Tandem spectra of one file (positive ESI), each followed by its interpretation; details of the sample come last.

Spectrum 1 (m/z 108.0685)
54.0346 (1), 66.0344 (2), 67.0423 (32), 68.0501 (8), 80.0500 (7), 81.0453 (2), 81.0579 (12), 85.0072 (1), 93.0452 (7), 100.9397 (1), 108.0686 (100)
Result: Precursor loses HCN to 81.0579. By mass alone: 93.0452 C5H5N2+, 81.0453 C4H5N2+, 80.0500 C5H6N+, 68.0501 C4H6N+, 66.0344 C4H4N+. Eluted at 22.4 min.

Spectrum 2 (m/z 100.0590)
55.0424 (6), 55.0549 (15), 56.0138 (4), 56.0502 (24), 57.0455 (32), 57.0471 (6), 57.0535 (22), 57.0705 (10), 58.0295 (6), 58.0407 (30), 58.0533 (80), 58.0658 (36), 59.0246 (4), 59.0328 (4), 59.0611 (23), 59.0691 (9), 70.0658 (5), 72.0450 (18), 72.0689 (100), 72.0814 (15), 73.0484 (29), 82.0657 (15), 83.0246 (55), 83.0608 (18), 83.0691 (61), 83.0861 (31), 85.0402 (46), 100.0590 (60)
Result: Tentative composition C4H7N2O+. What was isolated is the M+1 isotope of that ion. Eluted at 22.4 min.

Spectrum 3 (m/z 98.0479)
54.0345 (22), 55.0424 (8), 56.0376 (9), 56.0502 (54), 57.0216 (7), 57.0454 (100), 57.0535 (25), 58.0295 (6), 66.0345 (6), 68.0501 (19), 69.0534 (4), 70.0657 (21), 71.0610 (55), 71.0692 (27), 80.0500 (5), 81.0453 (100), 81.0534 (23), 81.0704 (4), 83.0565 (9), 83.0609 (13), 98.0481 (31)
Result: By mass alone: 81.0453 C4H5N2+, 68.0501 C4H6N+, 66.0345 C4H4N+, 58.0295 C2H4NO+, 57.0454 C2H5N2+, 56.0502 C3H6N+, 54.0345 C3H4N+. Eluted at 22.4 min.

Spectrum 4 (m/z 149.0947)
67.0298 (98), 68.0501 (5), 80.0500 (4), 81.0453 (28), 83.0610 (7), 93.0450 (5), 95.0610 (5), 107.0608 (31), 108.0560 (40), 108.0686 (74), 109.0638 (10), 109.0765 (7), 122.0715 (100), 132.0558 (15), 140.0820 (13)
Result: By mass alone: 122.0715 C6H8N3+, 109.0765 C6H9N2+, 108.0560 C5H6N3+, 107.0608 C6H7N2+, 83.0610 C4H7N2+, 81.0453 C4H5N2+. Eluted at 22.4 min.

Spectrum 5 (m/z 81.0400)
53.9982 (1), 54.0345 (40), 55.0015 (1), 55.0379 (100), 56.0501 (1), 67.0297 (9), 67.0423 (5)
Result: Not annotated. Eluted at 22.4 min.

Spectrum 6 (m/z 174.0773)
65.0267 (5), 68.0375 (5), 83.0008 (3), 87.0558 (5), 92.0374 (26, C5H4N2+•), 93.0453 (4), 94.0530 (2), 105.0452 (2), 106.0406 (3), 106.0530 (7), 107.0608 (2), 108.0562 (4, C5H6N3+), 111.0557 (16), 120.0558 (5, C6H6N3+), 121.0636 (5), 132.0558 (13, C7H6N3+), 133.0511 (27, C6H5N4+), 133.0636 (100, C7H7N3+•), 134.0587 (3), 134.0714 (15, C7H8N3+), 136.0506 (2), 147.0666 (22, C7H7N4+), 147.0793 (6), 150.0662 (4), 151.0242 (3), 159.0667 (9), 169.0347 (5), 174.0776 (62, precursor)
Result: The ion is C8H8N5+. This scan alone may not settle the call. (p = 0.94). Eluted at 22.4 min.

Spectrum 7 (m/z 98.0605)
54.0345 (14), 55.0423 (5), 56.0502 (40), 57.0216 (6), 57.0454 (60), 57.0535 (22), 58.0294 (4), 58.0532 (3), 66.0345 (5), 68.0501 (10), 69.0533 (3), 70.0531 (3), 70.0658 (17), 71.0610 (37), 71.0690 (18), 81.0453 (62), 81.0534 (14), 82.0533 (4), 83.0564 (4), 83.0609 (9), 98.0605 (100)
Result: Precursor loses CO to 70.0658, CH2O to 68.0501, C2H2O to 56.0502. By mass alone: 70.0658 C4H8N+, 68.0501 C4H6N+, 66.0345 C4H4N+, 58.0294 C2H4NO+, 57.0454 C2H5N2+, 56.0502 C3H6N+, 54.0345 C3H4N+. Eluted at 22.4 min.

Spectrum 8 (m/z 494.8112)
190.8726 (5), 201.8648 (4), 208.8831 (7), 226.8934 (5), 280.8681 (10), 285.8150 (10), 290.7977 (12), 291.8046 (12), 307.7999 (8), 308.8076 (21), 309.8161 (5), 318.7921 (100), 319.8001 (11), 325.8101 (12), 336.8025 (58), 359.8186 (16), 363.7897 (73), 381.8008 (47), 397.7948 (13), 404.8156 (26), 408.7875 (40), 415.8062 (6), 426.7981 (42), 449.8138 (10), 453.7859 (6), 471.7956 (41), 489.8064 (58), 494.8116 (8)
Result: Reads as inorganic or metal-containing ion. (p = 0.80). Eluted at 22.4 min.

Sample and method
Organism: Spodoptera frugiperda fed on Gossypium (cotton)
Instrument: Q Exactive
Preparation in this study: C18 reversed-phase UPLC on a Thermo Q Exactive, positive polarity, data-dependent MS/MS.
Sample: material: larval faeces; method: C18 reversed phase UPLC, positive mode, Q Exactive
Study: Massive Cotton pos gutcontent faeces
